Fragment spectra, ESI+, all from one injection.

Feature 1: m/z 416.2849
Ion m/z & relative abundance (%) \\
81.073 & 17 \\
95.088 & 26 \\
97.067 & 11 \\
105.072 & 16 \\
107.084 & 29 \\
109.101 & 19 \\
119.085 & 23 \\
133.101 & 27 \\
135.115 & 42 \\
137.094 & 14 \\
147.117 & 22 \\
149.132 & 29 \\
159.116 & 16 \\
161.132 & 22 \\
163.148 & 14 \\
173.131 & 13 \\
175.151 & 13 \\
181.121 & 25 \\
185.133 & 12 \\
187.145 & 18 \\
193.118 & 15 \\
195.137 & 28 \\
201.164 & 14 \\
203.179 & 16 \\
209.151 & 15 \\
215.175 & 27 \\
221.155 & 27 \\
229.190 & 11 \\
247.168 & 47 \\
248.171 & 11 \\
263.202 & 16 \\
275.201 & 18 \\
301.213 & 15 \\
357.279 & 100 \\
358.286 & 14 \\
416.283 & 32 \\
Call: [M+Na]+ of C24H40O4; probably Deoxycholic acid, CC(CCC(=O)O)C1CCC2C3CCC4CC(O)CCC4(C)C3CC(O)C12C or a near isomer. Class: Steroids and steroid derivatives. The selected precursor is its M+1 isotope peak. Eluted at 6.2 min.

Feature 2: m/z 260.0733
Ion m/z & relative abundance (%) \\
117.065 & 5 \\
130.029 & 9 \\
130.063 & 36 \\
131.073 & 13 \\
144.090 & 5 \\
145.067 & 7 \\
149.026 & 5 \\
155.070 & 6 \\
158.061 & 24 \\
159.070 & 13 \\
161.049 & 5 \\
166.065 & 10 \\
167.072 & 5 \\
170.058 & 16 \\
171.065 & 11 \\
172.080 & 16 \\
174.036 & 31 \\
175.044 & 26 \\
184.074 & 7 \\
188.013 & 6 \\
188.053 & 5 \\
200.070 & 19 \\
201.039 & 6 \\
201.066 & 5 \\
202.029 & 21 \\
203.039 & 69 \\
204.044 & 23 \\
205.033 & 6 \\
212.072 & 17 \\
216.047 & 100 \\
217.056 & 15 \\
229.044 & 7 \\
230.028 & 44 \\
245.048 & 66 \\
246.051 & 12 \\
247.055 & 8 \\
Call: By mass alone: 117.065 C4H9N2O2+. Formula: undetermined. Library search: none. Eluted at 6.2 min.

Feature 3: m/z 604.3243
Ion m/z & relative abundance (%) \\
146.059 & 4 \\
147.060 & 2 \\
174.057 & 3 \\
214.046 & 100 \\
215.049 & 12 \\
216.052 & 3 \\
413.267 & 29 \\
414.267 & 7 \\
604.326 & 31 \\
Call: Tentative composition C34H47NNaO7+. Eluted at 6.3 min.
Possible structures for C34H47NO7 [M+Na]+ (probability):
- CC(CCC(=O)O)C1CCC2C3C(O)CC4CC(OC(=O)CC5C(=O)Nc6ccccc65)CCC4(C)C3CC(O)C12C (in silico), p=0.23
- other, p=0.77
Fragment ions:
- m/z 214.046 C10H9NNaO3+
- m/z 604.326 C34H47NNaO7+ (precursor)

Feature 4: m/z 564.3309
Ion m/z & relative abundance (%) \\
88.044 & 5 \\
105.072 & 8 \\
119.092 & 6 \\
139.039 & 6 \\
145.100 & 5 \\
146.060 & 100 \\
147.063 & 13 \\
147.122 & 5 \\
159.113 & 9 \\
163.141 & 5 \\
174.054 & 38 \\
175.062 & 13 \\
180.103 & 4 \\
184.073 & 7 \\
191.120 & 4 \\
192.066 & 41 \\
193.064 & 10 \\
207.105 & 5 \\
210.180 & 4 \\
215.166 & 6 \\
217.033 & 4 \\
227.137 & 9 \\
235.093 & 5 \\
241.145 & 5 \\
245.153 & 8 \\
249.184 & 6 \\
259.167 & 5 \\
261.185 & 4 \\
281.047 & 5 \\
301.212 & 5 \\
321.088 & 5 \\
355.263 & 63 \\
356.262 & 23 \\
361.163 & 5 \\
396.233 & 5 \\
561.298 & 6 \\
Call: Likely formula C34H45NO6 ([M+H]+, ion C34H46NO6+). Eluted at 6.3 min.
Possible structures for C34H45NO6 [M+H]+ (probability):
- CC(CCC(=O)O)C1CCC2C3C(=O)CC4CC(OC(=O)CC5C(=O)Nc6ccccc65)CCC4(C)C3CCC12C (in silico), p=0.19
- other, p=0.81
Fragment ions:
- m/z 139.039 C7H7O3+
- m/z 145.100 C11H13+
- m/z 146.060 C9H8NO+
- m/z 175.062 C10H9NO2+•
- m/z 192.066 C10H10NO3+
- m/z 193.064 C14H9O+
- m/z 245.153 C16H21O2+
- m/z 249.184 C16H25O2+
- m/z 261.185 C17H25O2+
- m/z 355.263 C24H35O2+
- m/z 361.163 C20H25O6+

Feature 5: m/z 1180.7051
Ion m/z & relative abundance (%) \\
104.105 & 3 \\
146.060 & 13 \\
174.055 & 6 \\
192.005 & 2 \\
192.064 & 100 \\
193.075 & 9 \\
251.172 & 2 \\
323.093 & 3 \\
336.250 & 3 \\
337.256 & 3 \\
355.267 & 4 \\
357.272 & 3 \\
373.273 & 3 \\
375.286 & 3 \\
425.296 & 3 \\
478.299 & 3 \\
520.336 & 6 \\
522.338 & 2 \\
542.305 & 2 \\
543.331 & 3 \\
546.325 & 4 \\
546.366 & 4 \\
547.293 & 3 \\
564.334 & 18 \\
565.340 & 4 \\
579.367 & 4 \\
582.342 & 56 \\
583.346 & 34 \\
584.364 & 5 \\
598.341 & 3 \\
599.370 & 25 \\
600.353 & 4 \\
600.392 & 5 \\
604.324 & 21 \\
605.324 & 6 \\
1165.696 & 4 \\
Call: Composition C68H98N3O14+; not identified further. This ion alone may not settle the call. Much of the strong signal is not assigned to this ion. Eluted at 6.4 min.

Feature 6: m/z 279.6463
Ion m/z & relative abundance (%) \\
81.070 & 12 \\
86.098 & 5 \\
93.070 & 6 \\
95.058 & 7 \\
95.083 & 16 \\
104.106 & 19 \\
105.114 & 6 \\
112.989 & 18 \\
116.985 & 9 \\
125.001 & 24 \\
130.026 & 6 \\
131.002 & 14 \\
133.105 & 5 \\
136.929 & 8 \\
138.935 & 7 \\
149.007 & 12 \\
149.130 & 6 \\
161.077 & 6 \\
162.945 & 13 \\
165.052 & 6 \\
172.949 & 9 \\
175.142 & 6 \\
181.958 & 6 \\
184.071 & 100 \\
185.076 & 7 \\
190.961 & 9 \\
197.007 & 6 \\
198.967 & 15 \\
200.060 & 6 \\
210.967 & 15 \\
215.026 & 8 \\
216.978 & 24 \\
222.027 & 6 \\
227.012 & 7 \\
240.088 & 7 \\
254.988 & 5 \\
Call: Formula: undetermined. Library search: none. Eluted at 6.4 min.

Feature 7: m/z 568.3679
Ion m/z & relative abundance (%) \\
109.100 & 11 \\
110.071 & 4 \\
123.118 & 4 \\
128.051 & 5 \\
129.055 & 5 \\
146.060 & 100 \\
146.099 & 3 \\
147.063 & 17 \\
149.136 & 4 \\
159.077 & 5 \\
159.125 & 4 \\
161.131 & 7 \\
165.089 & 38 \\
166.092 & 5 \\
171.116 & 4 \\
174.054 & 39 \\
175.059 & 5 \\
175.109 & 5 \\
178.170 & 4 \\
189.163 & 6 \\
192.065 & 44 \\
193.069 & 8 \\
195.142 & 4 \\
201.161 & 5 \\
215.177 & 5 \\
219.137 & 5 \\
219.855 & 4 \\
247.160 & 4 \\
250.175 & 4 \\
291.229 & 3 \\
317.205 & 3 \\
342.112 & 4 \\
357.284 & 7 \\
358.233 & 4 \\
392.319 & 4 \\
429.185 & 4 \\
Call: Tentative composition C31H54NO6S+. This scan alone may not settle the call. Eluted at 7.0 min.
Fragment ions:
- m/z 109.100 C8H13+
- m/z 129.055 C6H9O3+
- m/z 146.060 C9H8NO+
- m/z 174.054 C10H8NO2+
- m/z 189.163 C14H21+
- m/z 192.065 C10H10NO3+
- m/z 219.137 C14H19O2+

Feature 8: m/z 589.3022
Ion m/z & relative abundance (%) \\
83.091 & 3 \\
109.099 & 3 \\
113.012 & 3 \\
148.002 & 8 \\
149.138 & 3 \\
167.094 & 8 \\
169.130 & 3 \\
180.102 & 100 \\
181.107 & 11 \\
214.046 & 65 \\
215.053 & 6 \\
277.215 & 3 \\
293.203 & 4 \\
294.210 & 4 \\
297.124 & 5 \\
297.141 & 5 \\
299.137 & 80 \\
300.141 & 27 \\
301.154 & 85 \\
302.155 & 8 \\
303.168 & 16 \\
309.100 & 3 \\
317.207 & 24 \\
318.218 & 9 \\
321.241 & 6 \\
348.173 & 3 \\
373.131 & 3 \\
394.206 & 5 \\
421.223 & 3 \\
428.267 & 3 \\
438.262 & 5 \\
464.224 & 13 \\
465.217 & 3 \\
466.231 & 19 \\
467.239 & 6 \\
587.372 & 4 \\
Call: Likely formula C33H40N4O6 ([M+H]+, ion C33H41N4O6+). Class: Tetrapyrroles and derivatives. Eluted at 7.0 min.
Possible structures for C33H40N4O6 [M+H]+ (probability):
- C=CC1=C(C)C(Cc2[nH]c(Cc3[nH]c(CC4NC(=O)C(C)=C4C=C)c(C)c3CCC(=O)O)c(CCC(=O)O)c2C)NC1=O, p=0.30
- C=CC1=C(C)C(Cc2[nH]c(Cc3[nH]c(CC4NC(=O)C(C=C)=C4C)c(C)c3CCC(=O)O)c(CCC(=O)O)c2C)NC1=O (in silico), p=0.03
- other, p=0.67
Fragment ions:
- m/z 180.102 C10H14NO2+
- m/z 214.046 C7H8N3O5+
- m/z 297.124 C17H17N2O3+
- m/z 299.137 C17H19N2O3+
- m/z 301.154 C17H21N2O3+
- m/z 317.207 C15H29N2O5+
- m/z 318.218 C18H28N3O2+
- m/z 321.241 C20H33O3+
- m/z 438.262 C27H36NO4+ (loss of C6H5N3O2)
- m/z 464.224 C31H30NO3+ (loss of C2H11N3O3)
- m/z 466.231 C26H32N3O5+ (loss of C7H9NO)

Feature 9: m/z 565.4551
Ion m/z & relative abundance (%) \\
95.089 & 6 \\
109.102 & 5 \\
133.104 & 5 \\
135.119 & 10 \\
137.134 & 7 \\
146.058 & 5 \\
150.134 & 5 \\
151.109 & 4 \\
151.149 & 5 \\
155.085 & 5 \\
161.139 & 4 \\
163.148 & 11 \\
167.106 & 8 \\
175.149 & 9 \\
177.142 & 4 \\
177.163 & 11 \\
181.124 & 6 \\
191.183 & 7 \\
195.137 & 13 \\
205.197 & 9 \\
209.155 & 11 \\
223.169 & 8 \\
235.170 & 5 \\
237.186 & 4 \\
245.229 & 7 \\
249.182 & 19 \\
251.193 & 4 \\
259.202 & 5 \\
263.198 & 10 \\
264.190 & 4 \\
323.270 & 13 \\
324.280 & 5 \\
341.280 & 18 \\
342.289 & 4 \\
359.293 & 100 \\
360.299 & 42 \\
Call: By mass alone: 163.148 C12H19+, 109.102 C8H13+. Formula candidates: C33H61N2O5+, score 0.23. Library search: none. Eluted at 7.2 min.

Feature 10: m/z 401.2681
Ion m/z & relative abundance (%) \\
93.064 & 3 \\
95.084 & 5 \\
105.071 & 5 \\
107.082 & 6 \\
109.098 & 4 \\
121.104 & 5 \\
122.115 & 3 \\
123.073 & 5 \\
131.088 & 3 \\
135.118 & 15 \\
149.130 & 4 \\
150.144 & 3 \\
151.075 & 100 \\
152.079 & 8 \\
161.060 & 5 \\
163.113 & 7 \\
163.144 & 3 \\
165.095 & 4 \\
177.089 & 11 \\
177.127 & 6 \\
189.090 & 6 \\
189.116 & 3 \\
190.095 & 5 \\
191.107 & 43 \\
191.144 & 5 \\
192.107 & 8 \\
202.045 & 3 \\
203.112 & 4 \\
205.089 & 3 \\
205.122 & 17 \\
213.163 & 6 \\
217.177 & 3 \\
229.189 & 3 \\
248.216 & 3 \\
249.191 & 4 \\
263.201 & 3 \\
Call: [M+H]+ of C25H36O4; a weak lead is 11'-carboxy-gamma-tocotrienol, CC(=CCCC1(C)CCc2cc(O)c(C)c(C)c2O1)CCC=C(C)CCC(=O)O or something close to it. Class: Prenol lipids. Eluted at 7.3 min.
Possible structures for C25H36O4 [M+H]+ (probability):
- 11'-carboxy-gamma-tocotrienol, CC(=CCCC1(C)CCc2cc(O)c(C)c(C)c2O1)CCC=C(C)CCC(=O)O, p=0.50
- other, p=0.50
Fragment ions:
- m/z 95.084 C7H11+
- m/z 151.075 C9H11O2+
- m/z 161.060 C10H9O2+
- m/z 177.127 C12H17O+
- m/z 189.090 C12H13O2+
- m/z 191.107 C12H15O2+
- m/z 191.144 C13H19O+
- m/z 205.122 C13H17O2+ (loss of C12H20O2)
- m/z 213.163 C16H21+ (loss of C9H16O4)

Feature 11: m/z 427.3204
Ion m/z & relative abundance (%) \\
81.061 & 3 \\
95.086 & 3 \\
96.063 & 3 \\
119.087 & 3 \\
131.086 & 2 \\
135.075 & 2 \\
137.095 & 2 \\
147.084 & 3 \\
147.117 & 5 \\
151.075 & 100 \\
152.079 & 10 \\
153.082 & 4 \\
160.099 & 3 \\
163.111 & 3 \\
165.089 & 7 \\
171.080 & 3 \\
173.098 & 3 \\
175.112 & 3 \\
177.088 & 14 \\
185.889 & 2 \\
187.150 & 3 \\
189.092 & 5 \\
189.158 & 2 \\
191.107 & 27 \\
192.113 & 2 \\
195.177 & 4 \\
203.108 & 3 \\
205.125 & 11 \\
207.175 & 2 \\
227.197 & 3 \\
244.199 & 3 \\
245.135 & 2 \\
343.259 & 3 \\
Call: Tentative composition C28H43O3+. Eluted at 7.3 min.
Possible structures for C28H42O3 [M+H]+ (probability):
- 13'-Hydroxy-gamma-tocotrienol, CC(=CCCC(C)=CCCC(C)=CCCC1(C)CCc2cc(O)c(C)c(C)c2O1)CO, p=0.15
- other, p=0.85
Fragment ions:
- m/z 147.117 C11H15+
- m/z 151.075 C9H11O2+
- m/z 191.107 C12H15O2+

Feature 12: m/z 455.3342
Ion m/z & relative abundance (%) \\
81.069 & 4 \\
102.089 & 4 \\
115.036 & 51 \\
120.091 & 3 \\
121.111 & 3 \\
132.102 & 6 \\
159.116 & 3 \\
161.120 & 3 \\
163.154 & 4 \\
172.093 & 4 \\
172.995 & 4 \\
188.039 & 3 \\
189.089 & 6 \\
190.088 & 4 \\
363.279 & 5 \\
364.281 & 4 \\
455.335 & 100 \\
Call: Tentative composition C24H48NaO6+. Eluted at 7.4 min.
Fragment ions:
- m/z 81.069 C6H9+
- m/z 115.036 C3H8NaO3+
- m/z 159.116 C12H15+
- m/z 455.335 C24H48NaO6+ (precursor)

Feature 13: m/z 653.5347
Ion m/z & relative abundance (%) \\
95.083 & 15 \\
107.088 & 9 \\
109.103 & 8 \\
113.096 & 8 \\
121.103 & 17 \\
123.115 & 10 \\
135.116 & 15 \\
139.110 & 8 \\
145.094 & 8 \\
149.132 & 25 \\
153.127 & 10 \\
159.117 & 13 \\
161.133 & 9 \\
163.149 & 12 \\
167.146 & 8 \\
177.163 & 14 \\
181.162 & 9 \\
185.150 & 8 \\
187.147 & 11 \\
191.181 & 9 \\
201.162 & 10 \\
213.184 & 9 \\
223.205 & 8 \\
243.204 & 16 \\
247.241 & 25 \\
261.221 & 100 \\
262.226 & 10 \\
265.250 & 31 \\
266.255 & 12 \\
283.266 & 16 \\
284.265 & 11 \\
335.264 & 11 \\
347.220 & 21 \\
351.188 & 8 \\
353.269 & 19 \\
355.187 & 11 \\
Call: Tentative composition C39H73O7+. Eluted at 7.4 min.
Fragment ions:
- m/z 113.096 C7H13O+
- m/z 135.116 C10H15+
- m/z 149.132 C11H17+
- m/z 153.127 C10H17O+
- m/z 159.117 C12H15+
- m/z 161.133 C12H17+
- m/z 163.149 C12H19+
- m/z 177.163 C13H21+
- m/z 201.162 C15H21+
- m/z 213.184 C13H25O2+
- m/z 223.205 C15H27O+
- m/z 247.241 C18H31+
- m/z 261.221 C18H29O+
- m/z 265.250 C18H33O+
- m/z 347.220 C21H31O4+
- m/z 353.269 C21H37O4+

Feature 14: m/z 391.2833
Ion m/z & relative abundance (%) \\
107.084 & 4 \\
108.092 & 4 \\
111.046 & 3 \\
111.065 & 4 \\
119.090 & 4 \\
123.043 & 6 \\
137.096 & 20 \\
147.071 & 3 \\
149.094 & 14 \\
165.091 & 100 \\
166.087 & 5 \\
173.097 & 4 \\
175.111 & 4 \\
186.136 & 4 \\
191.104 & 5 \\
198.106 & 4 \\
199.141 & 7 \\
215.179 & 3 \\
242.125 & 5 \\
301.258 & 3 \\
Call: Tentatively 9'-Carboxy-alpha-chromanol, Cc1c(C)c2c(c(C)c1O)CCC(C)(CCCC(C)CCCC(C)C(=O)O)O2 (C24H38O4, [M+H]+). Eluted at 7.5 min.
Possible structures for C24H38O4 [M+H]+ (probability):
- 9'-Carboxy-alpha-chromanol, Cc1c(C)c2c(c(C)c1O)CCC(C)(CCCC(C)CCCC(C)C(=O)O)O2, p=0.59
- other, p=0.41
Fragment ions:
- m/z 123.043 C7H7O2+
- m/z 137.096 C9H13O+
- m/z 165.091 C10H13O2+
- m/z 175.111 C12H15O+

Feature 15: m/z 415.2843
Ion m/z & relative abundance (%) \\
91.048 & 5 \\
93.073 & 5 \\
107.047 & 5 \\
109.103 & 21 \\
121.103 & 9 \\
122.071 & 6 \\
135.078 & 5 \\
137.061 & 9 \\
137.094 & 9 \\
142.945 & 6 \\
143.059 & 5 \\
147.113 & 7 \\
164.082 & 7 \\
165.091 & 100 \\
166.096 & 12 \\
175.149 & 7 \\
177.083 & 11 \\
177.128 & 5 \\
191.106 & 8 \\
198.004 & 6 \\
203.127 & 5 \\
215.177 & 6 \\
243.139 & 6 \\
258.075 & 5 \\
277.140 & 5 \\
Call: Likely formula C26H38O4 ([M+H]+, ion C26H39O4+). Eluted at 7.5 min.
Possible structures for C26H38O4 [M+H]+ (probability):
- 11'-Carboxy-alpha-tocotrienol, CC(=CCCC1(C)CCc2c(C)c(O)c(C)c(C)c2O1)CCC=C(C)CCC(=O)O, p=0.15
- other, p=0.85
Fragment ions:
- m/z 165.091 C10H13O2+
- m/z 175.149 C13H19+
- m/z 177.128 C12H17O+
- m/z 191.106 C12H15O2+
- m/z 203.127 C10H19O4+

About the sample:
Species: Mus musculus
Mass spectrometer: maXis
Preparation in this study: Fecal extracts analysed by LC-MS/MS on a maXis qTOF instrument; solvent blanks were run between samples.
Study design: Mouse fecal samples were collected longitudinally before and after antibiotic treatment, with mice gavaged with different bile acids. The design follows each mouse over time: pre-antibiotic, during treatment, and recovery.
Run details: time: before antibiotics; method: maXis qTOF, LC-MS/MS; material: feces; treatment: antibiotics (ampicillin, vancomycin, neomycin, metronidazole) and bile acid gavage
Data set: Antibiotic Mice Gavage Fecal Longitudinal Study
